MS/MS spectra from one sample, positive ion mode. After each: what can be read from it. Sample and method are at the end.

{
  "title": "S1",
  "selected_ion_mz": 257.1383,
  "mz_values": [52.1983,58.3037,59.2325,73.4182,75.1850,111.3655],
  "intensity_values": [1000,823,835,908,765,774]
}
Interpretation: Best ion formula, uncertain: C13H21O5+. Another ion of the same compound would help confirm this. The spectrum may be mixed. Observed at 18.1 min. Collision energy 30.

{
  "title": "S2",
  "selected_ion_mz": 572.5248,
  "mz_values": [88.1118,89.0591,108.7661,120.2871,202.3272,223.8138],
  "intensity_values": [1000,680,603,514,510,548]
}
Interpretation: Best ion formula, uncertain: C34H70NO5+. Some main peaks are unassigned, so the spectrum may be mixed. The spectrum may be mixed. Observed at 17.1 min. Collision energy 30.

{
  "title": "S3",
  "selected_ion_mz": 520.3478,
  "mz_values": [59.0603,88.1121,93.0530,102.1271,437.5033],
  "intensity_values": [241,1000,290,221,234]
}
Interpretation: Fragments with one fitting formula: 88.1121 C5H14N+, 59.0603 C2H7N2+. The spectrum may be mixed. Observed at 17.6 min. Collision energy 30.

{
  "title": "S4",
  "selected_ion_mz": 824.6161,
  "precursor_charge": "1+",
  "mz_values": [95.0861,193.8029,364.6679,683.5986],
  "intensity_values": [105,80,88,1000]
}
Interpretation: Ion formula C47H87NO8P+; adduct and structure open. Observed at 17.0 min. Collision energy 30.

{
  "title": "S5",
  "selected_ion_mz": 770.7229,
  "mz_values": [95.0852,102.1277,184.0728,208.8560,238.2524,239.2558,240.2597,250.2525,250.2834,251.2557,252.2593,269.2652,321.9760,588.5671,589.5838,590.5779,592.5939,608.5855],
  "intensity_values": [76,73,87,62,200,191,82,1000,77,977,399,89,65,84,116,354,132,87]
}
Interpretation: Fragments with one fitting formula: 102.1277 C6H16N+, 95.0852 C7H11+. The spectrum may be mixed. Observed at 16.2 min. Collision energy 30.

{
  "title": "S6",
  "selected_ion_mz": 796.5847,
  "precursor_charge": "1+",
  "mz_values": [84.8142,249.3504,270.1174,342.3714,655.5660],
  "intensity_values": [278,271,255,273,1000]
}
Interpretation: Precursor loses C2H8NO4P to 655.5660. Ion formula C45H83NO8P+; adduct and structure open. Observed at 15.7 min. Collision energy 30.

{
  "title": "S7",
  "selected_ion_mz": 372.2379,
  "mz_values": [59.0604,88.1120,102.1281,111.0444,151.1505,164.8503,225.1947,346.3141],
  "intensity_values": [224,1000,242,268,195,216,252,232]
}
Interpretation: Fragments with one fitting formula: 88.1120 C5H14N+, 59.0604 C2H7N2+. The spectrum may be mixed. Observed at 16.0 min. Collision energy 30.

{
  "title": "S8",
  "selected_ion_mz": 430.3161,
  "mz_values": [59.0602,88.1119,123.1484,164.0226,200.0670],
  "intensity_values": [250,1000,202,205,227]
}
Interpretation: Fragments with one fitting formula: 88.1119 C5H14N+, 59.0602 C2H7N2+. The spectrum may be mixed. Observed at 16.5 min. Collision energy 30.

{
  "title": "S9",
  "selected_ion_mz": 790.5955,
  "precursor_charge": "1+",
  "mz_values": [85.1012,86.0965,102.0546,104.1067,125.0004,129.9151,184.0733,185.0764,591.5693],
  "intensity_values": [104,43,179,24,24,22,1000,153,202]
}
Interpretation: Best ion formula, uncertain: C43H85NO9P+. Another ion of the same compound would help confirm this. Observed at 15.0 min. Collision energy 30.

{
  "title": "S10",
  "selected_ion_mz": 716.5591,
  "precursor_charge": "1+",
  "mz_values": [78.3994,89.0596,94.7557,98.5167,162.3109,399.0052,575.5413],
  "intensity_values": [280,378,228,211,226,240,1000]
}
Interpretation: Ion formula C40H79NO7P+; adduct and structure open. Observed at 15.1 min. Collision energy 30.

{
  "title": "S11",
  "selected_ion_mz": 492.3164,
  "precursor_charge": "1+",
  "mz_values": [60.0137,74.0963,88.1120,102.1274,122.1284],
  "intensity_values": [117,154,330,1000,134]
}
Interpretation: Fragments with one fitting formula: 102.1274 C6H16N+, 88.1120 C5H14N+, 74.0963 C4H12N+. Candidate ion formulas, none certain: C24H46NO9+ (score 0.61, explains 74%). The spectrum may be mixed. Observed at 15.7 min. Collision energy 30.

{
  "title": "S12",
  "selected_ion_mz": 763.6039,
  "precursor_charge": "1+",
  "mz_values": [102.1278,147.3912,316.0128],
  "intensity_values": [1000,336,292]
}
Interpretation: Ion formula C42H85NO8P+; adduct and structure open. The selected precursor is its M+1 isotope peak. Observed at 17.7 min. Collision energy 30.

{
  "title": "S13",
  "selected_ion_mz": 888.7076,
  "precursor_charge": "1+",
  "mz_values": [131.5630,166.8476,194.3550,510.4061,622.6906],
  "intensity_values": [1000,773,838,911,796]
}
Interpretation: Best ion formula, uncertain: C57H94NO6+. Some main peaks are unassigned, so the spectrum may be mixed. Observed at 17.9 min. Collision energy 30.

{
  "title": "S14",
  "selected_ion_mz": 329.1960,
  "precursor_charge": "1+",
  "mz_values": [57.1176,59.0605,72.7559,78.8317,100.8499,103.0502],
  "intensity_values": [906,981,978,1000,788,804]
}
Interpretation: Best ion formula, uncertain: C17H29O6+. Another ion of the same compound would help confirm this. Some main peaks are unassigned, so the spectrum may be mixed. The spectrum may be mixed. Observed at 16.8 min. Collision energy 30.

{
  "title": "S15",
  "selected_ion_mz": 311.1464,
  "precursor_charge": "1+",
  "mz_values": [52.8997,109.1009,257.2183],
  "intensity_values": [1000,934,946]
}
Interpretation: Best ion formula, uncertain: C14H24NaO6+. Another ion of the same compound would help confirm this. Some main peaks are unassigned, so the spectrum may be mixed. The spectrum may be mixed. Observed at 15.1 min. Collision energy 30.

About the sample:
Source: Caenorhabditis elegans
Instrument: Thermo Orbitrap ID-X Tribrid
Material: whole worms (day 1 adults)
Time: day 1 adult
Medium: NGM plates with OP50, 51 mM NaCl
Method: positive mode lipidomics, C18
Genotype: osm-8(dr170) mutant
This injection: sample source: C.Elegans tissue
Study: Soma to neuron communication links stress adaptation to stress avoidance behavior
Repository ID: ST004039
